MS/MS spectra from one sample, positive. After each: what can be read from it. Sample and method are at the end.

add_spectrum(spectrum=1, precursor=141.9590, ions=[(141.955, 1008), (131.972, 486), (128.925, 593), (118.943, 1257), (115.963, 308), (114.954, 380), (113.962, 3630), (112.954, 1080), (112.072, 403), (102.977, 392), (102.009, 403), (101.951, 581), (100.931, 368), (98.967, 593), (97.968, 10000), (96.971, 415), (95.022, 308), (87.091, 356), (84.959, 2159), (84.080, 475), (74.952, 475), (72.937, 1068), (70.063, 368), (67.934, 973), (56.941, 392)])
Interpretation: Reads as inorganic or metal-containing ion. Confidence 0.65. Observed at 2.4 min.

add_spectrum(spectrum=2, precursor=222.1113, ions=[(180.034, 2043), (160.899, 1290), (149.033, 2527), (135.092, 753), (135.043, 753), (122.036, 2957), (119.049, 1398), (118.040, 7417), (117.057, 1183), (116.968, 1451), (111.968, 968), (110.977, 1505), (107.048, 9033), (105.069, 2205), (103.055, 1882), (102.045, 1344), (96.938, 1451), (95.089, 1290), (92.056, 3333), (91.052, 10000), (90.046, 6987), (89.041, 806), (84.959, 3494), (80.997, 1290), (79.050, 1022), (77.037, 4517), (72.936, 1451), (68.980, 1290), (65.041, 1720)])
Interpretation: Tentative composition C12H16NO3+. Much of the strong signal is not assigned to this ion. Observed at 2.9 min.

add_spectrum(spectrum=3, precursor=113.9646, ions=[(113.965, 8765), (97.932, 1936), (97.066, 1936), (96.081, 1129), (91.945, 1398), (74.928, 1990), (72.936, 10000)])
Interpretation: Reads as inorganic or metal-containing ion. Confidence 0.65. Observed at 2.9 min.

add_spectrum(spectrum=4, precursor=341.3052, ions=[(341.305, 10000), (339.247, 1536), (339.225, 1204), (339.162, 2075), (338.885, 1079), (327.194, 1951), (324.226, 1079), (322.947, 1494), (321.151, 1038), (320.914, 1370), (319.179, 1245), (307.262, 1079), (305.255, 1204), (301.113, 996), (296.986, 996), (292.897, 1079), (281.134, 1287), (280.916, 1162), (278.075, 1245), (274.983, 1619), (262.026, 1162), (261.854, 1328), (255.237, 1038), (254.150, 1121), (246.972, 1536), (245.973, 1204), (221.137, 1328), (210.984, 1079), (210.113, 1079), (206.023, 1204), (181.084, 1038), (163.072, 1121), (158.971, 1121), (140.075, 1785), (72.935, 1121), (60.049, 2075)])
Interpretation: The ion is C21H41O3+. This ion alone may not settle the call. Much of the strong signal is not assigned to this ion. Observed at 3.3 min.

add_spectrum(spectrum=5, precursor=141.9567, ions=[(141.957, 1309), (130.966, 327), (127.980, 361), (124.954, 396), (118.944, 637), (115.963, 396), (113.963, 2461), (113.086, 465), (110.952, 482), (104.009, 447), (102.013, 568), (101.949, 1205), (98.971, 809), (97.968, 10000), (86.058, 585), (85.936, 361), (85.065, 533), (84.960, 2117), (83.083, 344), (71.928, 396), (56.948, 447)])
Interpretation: Reads as inorganic or metal-containing ion. Confidence 0.65. Observed at 3.4 min.

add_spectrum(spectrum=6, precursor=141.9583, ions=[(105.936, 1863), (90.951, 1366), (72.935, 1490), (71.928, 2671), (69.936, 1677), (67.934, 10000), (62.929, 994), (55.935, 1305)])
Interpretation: Reads as inorganic or metal-containing ion. Confidence 0.80. Observed at 4.6 min.

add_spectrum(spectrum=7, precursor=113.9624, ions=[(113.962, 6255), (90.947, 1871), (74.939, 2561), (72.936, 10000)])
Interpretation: Reads as inorganic or metal-containing ion. Confidence 0.80. Observed at 4.7 min.

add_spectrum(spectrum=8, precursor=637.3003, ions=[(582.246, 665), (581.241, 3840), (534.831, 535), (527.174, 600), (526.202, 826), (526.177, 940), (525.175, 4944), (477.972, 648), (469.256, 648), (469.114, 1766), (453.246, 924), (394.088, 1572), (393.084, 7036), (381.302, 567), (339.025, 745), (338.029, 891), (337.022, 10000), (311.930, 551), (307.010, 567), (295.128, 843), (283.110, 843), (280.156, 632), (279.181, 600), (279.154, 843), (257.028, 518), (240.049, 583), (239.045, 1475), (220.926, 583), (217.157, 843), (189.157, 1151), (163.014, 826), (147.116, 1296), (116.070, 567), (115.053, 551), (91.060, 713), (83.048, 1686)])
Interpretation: Likely formula C33H50O8P2 ([M+H]+, ion C33H51O8P2+). Observed at 4.8 min.

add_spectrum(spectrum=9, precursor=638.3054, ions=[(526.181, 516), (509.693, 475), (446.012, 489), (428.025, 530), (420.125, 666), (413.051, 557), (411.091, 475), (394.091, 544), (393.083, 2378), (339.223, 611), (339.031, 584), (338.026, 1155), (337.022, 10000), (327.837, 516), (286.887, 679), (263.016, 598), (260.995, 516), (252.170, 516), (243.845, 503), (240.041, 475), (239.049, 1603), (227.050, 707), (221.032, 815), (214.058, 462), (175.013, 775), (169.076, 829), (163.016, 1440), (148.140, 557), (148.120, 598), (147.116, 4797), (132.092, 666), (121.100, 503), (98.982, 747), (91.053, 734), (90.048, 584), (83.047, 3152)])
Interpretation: Tentative composition C33H51O8P2+. The selected precursor is its M+1 isotope peak. Observed at 4.8 min.

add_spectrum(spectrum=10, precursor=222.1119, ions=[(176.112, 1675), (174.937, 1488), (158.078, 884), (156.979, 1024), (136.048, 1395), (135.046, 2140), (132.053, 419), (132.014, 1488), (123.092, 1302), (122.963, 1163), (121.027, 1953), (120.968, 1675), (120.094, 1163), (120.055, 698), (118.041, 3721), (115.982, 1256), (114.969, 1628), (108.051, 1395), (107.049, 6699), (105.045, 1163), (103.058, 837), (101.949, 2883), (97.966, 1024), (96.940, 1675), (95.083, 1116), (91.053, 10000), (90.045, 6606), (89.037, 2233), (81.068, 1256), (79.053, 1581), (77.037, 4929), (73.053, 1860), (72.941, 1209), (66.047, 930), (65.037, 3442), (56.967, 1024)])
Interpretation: Tentative composition C12H16NO3+. Much of the strong signal is not assigned to this ion. Observed at 4.9 min.

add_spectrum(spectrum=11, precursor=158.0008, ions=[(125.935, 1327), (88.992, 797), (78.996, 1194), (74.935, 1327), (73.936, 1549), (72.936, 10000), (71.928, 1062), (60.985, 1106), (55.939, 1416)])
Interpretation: Reads as inorganic or metal-containing ion. Confidence 0.80. Observed at 5.0 min.

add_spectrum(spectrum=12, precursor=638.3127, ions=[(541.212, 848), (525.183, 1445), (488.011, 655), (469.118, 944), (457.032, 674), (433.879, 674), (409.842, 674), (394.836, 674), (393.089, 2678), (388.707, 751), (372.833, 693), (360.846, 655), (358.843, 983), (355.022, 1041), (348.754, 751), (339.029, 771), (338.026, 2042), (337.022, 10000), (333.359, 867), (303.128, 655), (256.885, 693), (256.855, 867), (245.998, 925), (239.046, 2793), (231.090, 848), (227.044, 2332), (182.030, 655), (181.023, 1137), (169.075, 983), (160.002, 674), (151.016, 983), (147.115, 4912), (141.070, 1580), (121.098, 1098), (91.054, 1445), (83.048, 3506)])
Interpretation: Tentative composition C33H51O8P2+. The selected precursor is its M+1 isotope peak. Observed at 5.3 min.

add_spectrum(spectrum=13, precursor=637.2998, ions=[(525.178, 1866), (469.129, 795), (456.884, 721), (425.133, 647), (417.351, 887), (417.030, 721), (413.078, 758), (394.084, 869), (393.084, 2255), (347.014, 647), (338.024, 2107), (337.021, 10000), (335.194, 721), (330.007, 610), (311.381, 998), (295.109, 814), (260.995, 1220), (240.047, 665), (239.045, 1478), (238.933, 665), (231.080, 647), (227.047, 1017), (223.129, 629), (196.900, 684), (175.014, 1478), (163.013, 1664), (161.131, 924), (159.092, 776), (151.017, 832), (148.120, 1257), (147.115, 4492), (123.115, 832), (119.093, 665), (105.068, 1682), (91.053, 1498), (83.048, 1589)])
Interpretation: Tentative composition C23H46N6NaO13+. Confidence 0.55. Observed at 5.3 min.
Peak assignments: 83.048 C3H8NaO+; 159.092 C10H11N2+; 223.129 C8H19N2O5+; 231.080 C17H11O+; 239.045 C13H7N2O3+; 525.178 C15H30N6NaO13+

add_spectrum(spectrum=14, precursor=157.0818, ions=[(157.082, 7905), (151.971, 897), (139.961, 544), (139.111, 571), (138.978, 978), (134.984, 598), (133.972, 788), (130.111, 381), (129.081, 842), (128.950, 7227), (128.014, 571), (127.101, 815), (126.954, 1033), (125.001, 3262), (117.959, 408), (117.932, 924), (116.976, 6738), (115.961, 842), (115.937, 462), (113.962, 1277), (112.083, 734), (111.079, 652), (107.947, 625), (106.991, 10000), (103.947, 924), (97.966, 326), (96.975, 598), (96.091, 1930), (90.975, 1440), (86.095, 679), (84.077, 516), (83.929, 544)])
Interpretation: Tentative composition C6H14NaO3+. The call may need more than this one scan. Much of the strong signal is not assigned to this ion. Observed at 5.3 min.

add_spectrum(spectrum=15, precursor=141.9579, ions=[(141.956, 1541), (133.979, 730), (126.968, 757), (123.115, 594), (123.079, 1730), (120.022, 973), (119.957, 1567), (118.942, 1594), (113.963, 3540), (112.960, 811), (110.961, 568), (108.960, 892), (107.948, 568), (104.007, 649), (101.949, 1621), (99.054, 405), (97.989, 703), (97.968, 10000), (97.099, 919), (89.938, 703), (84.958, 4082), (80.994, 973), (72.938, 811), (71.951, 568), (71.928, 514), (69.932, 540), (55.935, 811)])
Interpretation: Reads as inorganic or metal-containing ion. Confidence 0.65. Observed at 5.6 min.

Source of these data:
Instrument: impact
Study design: Penicillium camemberti was grown on cheese curd agar with either E. coli or Pseudomonas psychrophila to study how bacterial partners change fungal metabolites.
Sample: method: RP UPLC C18, Bruker impact II qTOF; run type: blank
Data set: qTOF data for P. camemberti grown with E. coli or P. psychrophila
Accession: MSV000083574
